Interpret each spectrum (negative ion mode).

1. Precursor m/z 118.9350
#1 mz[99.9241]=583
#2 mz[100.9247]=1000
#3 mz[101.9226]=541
Reads as inorganic or metal-containing ion. This scan alone may not settle the call. (p = 0.78) The spectrum may be mixed. Elutes at 4.0 min. CE 21.5.

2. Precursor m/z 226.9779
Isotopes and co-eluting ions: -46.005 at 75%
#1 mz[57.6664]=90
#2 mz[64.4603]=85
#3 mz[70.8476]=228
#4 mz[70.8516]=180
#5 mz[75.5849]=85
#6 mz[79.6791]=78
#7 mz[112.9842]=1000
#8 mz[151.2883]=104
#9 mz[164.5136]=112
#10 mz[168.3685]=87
Reads as inorganic or metal-containing ion. This scan alone may not settle the call. (p = 0.78). Elutes at 4.1 min. CE 21.5.

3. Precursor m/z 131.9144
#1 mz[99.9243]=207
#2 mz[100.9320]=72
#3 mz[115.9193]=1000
Reads as inorganic or metal-containing ion. This scan alone may not settle the call. (p = 0.78). Elutes at 4.0 min. CE 21.5.

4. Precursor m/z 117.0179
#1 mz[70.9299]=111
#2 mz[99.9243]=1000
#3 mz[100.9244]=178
Reads as inorganic or metal-containing ion. This scan alone may not settle the call. (p = 0.78) The spectrum may be mixed. Elutes at 4.0 min. CE 21.5.

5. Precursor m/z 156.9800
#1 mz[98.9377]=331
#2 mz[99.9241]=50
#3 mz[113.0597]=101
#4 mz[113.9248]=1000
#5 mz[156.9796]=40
Reads as inorganic or metal-containing ion. (p = 0.80). Elutes at 4.1 min. CE 21.5.

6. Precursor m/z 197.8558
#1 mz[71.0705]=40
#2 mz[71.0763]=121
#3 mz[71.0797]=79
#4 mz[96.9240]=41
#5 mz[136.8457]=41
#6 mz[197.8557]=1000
Reads as inorganic or metal-containing ion. This scan alone may not settle the call. (p = 0.78). Elutes at 4.0 min. CE 21.5.

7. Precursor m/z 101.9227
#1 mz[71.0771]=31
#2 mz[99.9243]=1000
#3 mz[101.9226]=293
Reads as inorganic or metal-containing ion. (p = 0.80) The spectrum may be mixed. Elutes at 4.1 min. CE 21.5.

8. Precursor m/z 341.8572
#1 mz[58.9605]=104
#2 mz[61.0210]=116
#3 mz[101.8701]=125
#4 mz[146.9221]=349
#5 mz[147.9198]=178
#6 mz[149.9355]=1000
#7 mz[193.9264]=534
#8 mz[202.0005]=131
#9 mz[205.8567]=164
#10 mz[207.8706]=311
Reads as inorganic or metal-containing ion. (p = 0.80). Elutes at 4.0 min. CE 21.5.

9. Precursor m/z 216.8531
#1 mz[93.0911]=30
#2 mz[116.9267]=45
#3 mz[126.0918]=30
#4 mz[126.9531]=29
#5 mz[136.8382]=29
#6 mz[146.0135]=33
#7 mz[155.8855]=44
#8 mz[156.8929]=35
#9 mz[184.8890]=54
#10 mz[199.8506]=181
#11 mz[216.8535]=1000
Reads as inorganic or metal-containing ion. (p = 0.80). Elutes at 4.1 min. CE 21.5.

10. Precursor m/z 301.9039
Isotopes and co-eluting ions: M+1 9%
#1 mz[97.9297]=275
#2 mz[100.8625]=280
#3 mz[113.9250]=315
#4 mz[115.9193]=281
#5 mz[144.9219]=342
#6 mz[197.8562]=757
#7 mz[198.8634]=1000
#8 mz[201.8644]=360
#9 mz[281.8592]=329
Reads as inorganic or metal-containing ion. (p = 0.80). Elutes at 4.1 min. CE 21.5.

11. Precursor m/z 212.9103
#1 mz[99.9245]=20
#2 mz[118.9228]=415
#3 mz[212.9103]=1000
Reads as inorganic or metal-containing ion. (p = 0.80). Elutes at 4.1 min. CE 21.5.

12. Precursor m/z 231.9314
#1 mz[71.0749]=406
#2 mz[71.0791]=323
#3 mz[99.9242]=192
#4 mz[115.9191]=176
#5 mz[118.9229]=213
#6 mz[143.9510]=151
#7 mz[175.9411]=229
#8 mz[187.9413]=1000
Reads as inorganic or metal-containing ion. (p = 0.80). Elutes at 4.1 min. CE 21.5.

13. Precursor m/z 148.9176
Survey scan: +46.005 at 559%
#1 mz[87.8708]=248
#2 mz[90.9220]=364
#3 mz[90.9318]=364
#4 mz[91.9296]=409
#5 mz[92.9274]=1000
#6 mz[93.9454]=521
Reads as inorganic or metal-containing ion. (p = 0.80). Elutes at 4.1 min. CE 21.5.

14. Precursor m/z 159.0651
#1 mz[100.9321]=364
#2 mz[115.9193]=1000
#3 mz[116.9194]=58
Reads as inorganic or metal-containing ion. (p = 0.80) The spectrum may be mixed. Elutes at 4.0 min. CE 21.5.

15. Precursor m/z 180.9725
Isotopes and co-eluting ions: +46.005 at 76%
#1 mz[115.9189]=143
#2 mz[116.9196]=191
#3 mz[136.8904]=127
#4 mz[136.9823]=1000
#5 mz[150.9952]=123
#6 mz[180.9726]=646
Reads as inorganic or metal-containing ion. (p = 0.80). Elutes at 4.0 min. CE 21.5.

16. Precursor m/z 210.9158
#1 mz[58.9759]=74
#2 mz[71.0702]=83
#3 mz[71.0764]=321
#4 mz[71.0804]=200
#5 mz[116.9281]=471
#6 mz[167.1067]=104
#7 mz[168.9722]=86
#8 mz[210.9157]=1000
Reads as inorganic or metal-containing ion. This scan alone may not settle the call. (p = 0.78). Elutes at 4.0 min. CE 21.5.

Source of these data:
Organism: Solanum lycopersicum
Instrument: Thermo Q Exactive Plus Orbitrap
Material: roots
Treatment: control (no waterlogging)
Strain: Moneymaker
Method: C30 reversed phase, negative mode
Extract: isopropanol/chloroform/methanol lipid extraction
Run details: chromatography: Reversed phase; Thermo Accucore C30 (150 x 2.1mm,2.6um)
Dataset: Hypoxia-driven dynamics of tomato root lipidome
